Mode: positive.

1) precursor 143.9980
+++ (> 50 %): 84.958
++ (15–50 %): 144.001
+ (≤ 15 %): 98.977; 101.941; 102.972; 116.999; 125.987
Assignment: Likely inorganic or metal-containing ion. tR 13 s.

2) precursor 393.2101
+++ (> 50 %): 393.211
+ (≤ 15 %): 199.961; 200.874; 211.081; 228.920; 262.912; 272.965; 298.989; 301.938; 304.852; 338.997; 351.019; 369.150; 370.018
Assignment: Composition C16H34NaO9+; not identified further. Another ion of the same compound would help confirm this. tR 145 s.

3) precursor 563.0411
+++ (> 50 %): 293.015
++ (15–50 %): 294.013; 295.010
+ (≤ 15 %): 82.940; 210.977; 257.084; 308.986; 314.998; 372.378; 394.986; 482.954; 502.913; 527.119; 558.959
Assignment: Candidate ion formulas, none certain: C21H20ClO16+ 0.10. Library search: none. tR 148 s.

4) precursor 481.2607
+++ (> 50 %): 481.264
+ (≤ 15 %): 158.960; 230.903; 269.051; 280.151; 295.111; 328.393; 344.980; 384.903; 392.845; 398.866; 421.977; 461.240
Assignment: Composition C20H42NaO11+; not identified further. Another ion of the same compound would help confirm this. tR 152 s.

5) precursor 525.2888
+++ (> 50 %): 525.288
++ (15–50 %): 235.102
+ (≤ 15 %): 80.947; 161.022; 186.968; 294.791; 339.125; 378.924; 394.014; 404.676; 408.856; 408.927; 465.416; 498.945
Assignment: Composition C22H46NaO12+; not identified further. Another ion of the same compound would help confirm this. tR 155 s.

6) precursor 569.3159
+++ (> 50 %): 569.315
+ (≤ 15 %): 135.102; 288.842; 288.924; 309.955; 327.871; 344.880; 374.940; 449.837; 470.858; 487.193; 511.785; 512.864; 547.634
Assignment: Tentative composition C24H50NaO13+. Another ion of the same compound would help confirm this. tR 158 s.

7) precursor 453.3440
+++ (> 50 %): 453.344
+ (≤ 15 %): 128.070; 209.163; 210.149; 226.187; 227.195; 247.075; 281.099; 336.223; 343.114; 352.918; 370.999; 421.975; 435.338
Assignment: Composition C24H45N4O4+; not identified further. A better scan would help confirm this. tR 161 s.

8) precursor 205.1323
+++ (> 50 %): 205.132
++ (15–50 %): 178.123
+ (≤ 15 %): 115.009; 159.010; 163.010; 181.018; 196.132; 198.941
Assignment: Composition C10H18N2NaO+; not identified further. A better scan would help confirm this. tR 181 s.

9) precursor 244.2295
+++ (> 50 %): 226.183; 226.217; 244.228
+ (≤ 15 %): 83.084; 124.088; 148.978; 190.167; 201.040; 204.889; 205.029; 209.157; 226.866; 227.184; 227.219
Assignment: Tentative composition C14H30NO2+. A better scan would help confirm this. tR 203 s.
Annotated peaks: 244.228 precursor; 226.217 C14H28NO+ (H2O lost); 83.084 C6H11+

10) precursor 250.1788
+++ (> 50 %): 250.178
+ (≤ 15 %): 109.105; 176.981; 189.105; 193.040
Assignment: Tentative composition C15H24NO2+. A better scan would help confirm this. tR 216 s.

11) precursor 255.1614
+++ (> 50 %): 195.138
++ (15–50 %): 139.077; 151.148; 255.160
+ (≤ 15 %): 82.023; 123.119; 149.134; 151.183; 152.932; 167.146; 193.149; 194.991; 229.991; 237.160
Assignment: Ion C14H23O4+, likely [M+H]+ of C14H22O4; structure open. A better scan would help confirm this. tR 219 s.
Annotated peaks: 255.160 precursor; 195.138 C12H19O2+ (C2H4O2 lost); 151.148 C11H19+

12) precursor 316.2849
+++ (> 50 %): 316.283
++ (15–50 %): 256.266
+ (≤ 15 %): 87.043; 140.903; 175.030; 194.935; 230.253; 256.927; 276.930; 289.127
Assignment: Tentative composition C18H38NO3+. A better scan would help confirm this. tR 231 s.

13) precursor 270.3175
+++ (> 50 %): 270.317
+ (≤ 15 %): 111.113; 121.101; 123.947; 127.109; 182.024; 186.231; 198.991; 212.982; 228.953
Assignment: Tentative composition C18H40N+. A better scan would help confirm this. tR 246 s.

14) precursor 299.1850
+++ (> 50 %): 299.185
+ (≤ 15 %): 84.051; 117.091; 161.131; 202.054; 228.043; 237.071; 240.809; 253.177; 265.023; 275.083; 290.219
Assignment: Tentative composition C16H27O5+. tR 250 s.

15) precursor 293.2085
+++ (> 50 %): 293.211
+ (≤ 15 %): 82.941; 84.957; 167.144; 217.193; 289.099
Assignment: Tentative composition C18H29O3+. A better scan would help confirm this. tR 264 s.

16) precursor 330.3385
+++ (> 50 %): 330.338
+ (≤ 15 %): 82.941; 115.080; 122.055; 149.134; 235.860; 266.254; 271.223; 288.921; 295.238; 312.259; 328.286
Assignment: Tentative composition C20H44NO2+. A better scan would help confirm this. tR 265 s.

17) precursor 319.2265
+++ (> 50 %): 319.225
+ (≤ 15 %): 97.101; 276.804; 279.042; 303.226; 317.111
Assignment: Tentative composition C20H31O3+. tR 279 s.

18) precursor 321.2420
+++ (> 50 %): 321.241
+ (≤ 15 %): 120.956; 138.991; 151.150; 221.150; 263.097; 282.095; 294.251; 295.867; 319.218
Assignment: Tentative composition C20H33O3+. A better scan would help confirm this. tR 288 s.

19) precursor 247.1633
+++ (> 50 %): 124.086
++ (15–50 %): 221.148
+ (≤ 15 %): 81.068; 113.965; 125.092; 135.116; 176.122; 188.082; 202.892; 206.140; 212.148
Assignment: Possibly a dimer of the ion at 124.086. Candidate ion formulas, none certain: C11H23N2O4+ 0.09. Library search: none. tR 300 s.

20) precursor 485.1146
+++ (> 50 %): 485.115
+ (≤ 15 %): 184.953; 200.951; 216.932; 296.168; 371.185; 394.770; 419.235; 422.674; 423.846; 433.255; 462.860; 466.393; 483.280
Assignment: Tentative composition C23H21F3N2NaO3S+. Another ion of the same compound would help confirm this. tR 306 s.

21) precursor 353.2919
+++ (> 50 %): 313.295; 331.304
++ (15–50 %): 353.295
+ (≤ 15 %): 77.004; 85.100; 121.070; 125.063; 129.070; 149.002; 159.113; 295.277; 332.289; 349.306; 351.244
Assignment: By mass alone: 129.070 C10H9+, 85.100 C6H13+. Formula: undetermined. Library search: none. tR 306 s.

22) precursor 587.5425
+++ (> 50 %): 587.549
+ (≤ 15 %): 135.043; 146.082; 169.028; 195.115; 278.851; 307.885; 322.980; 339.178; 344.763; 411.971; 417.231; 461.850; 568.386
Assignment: Tentative composition C36H72N2NaO2+. Another ion of the same compound would help confirm this. tR 315 s.

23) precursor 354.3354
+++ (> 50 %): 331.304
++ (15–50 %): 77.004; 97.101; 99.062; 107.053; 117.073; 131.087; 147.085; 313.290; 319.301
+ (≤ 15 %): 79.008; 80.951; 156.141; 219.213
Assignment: Composition C22H44NO2+; not identified further. A better scan would help confirm this. Much of the strong signal is not assigned to this ion. tR 317 s.

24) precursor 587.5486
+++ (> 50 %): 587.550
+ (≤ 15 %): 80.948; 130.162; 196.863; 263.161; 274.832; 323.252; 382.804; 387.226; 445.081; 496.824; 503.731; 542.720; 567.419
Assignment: Composition C36H72N2NaO2+; not identified further. Another ion of the same compound would help confirm this. tR 325 s.

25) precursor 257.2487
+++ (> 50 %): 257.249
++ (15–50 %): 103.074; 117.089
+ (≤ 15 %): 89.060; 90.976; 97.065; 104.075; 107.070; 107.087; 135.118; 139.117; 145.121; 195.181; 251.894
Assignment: Tentative composition C16H33O2+. tR 325 s.

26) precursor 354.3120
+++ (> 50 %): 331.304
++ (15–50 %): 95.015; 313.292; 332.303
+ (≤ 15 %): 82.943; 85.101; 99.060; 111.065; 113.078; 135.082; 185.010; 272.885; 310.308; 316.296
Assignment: By mass alone: 85.101 C6H13+. Formula: undetermined. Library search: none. tR 328 s.

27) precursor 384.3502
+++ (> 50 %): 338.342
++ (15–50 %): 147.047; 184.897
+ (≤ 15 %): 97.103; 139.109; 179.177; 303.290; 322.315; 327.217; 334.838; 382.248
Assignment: Composition C23H46NO3+; not identified further. A better scan would help confirm this. tR 328 s.
Annotated peaks: 338.342 C22H44NO+ (CH2O2 lost); 303.290 C18H39O3+ (C5H7N lost); 179.177 C13H23+

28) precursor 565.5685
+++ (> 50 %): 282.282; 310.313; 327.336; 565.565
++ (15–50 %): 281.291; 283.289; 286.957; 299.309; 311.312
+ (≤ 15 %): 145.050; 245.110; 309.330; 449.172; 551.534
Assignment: Tentative composition C36H73N2O2+. tR 329 s.

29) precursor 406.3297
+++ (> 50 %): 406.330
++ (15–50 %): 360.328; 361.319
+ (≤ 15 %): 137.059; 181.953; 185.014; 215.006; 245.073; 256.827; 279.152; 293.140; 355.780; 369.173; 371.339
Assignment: Tentative composition C25H44NO3+. A better scan would help confirm this. tR 330 s.

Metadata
Acquired on: maXis
Run type: blank
Dataset: DrugMetabolism
